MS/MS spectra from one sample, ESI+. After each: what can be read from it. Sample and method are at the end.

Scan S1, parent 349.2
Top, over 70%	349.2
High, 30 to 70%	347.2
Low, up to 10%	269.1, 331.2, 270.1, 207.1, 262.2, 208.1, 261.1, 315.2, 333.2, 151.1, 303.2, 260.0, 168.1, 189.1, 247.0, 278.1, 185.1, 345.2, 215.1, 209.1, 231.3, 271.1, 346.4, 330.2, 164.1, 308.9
Composition C18H30NaO5+; not identified further. A better scan would help confirm this. Eluted at 3.1 min.

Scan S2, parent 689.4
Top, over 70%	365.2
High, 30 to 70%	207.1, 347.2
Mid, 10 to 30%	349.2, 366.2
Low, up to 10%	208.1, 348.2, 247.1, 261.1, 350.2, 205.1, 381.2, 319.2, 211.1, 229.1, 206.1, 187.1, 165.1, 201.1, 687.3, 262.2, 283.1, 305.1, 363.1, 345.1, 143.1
Best ion formula, uncertain: C42H49N4O5+. (p = 0.51). Eluted at 3.4 min.

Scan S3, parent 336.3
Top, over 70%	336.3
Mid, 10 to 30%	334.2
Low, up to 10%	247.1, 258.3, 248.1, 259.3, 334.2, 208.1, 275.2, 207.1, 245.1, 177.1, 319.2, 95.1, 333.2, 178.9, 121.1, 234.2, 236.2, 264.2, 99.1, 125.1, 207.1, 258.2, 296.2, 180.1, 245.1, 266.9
Best ion formula, uncertain: C20H34NO3+. A better scan would help confirm this. Eluted at 5.1 min.

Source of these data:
Sample origin: Cyanobacteria
MS platform: maXis
Preparation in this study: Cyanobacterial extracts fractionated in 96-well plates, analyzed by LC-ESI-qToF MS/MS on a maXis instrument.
Method: LC-ESI-qToF MS/MS, maXis
Data set: Cyanobacteria
